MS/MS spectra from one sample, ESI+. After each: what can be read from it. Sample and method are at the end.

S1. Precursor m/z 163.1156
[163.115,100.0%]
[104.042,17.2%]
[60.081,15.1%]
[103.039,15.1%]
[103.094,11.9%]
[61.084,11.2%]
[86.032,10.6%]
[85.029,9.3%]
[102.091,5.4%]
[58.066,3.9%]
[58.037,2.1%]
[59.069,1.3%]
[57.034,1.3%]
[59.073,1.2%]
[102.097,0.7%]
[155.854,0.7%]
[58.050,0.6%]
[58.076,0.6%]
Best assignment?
Ion formula C7H16NO3+; adduct and structure open. What was isolated is the M+1 isotope of that ion. Retention 11.1 min.

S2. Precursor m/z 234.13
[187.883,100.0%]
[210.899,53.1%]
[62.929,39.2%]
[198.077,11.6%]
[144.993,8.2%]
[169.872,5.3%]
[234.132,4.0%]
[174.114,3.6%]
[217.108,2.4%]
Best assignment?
Reads as inorganic or metal-containing ion. Confidence 0.80. Retention 11.1 min.

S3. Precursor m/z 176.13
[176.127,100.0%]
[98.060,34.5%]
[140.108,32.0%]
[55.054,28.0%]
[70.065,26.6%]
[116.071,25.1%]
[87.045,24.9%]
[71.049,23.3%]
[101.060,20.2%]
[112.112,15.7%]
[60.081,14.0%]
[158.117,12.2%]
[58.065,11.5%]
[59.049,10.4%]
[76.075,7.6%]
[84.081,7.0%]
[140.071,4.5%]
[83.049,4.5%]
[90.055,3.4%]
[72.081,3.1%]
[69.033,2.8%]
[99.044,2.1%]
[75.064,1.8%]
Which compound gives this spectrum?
Low-mass fragments fit 101.060 C5H9O2+, 87.045 C4H7O2+, 71.049 C4H7O+, 70.065 C4H8N+, 60.081 C3H10N+, 59.049 C3H7O+, 58.065 C3H8N+, 55.054 C4H7+. Possible markers: 70.065 (proline immonium). No formula scored well. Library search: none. Retention 11.1 min.

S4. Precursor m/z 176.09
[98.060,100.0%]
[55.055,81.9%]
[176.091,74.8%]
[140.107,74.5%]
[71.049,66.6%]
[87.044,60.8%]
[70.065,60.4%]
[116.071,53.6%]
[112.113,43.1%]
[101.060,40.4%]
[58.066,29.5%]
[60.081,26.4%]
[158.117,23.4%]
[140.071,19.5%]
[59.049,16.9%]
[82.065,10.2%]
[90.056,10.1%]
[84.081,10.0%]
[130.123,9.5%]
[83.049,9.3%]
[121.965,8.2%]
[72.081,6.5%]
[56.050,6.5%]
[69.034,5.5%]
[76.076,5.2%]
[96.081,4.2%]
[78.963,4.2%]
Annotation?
Low-mass fragments fit 116.071 C5H10NO2+, 101.060 C5H9O2+, 98.060 C5H8NO+, 87.044 C4H7O2+, 71.049 C4H7O+, 70.065 C4H8N+, 60.081 C3H10N+, 59.049 C3H7O+. Possible markers: 70.065 (proline immonium). No formula scored well. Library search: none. Retention 11.1 min.

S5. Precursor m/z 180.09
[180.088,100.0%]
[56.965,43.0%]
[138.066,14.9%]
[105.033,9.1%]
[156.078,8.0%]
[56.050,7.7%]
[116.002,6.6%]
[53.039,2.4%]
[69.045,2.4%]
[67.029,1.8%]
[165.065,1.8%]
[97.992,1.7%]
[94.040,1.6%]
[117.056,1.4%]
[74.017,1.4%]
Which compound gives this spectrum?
Low-mass fragments fit 69.045 C3H5N2+, 56.050 C3H6N+. No formula scored well. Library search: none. Retention 11.1 min.

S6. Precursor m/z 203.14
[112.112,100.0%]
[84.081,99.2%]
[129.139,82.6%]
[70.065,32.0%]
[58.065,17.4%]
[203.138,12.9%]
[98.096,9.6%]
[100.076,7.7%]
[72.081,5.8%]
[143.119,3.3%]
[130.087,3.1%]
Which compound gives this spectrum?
Low-mass fragments fit 112.112 C7H14N+, 100.076 C5H10NO+, 98.096 C6H12N+, 84.081 C5H10N+, 72.081 C4H10N+, 70.065 C4H8N+, 58.065 C3H8N+. Possible markers: 84.081 (lysine or pipecolate immonium), 70.065 (proline immonium). No formula scored well. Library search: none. Retention 11.1 min.

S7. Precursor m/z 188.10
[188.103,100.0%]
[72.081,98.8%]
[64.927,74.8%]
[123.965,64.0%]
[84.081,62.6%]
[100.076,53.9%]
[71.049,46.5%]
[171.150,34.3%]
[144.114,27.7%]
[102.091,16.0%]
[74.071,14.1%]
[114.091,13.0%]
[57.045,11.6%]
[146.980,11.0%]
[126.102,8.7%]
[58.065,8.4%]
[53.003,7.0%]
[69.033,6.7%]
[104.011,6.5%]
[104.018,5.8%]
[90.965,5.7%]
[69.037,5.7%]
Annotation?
Low-mass fragments fit 74.071 C2H8N3+, 58.065 C3H8N+. No formula scored well. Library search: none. Retention 11.1 min.

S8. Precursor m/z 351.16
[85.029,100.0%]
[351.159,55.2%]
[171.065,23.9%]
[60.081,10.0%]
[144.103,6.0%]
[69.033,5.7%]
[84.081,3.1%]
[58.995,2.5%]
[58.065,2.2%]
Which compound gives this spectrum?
Low-mass fragments fit 85.029 C4H5O2+, 69.033 C4H5O+, 60.081 C3H10N+. Possible markers: 85.029 (the acylcarnitine marker). No formula scored well. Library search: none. Retention 11.1 min.

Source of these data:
Species: Homo sapiens
Acquired on: Q Exactive
Smoking: Smoker
Clinical group: resistant hypertension patients
Material: urine
Extract: chloroform/methanol/water (1:3:1)
Method: pHILIC, Q Exactive, positive mode MS/MS
Project: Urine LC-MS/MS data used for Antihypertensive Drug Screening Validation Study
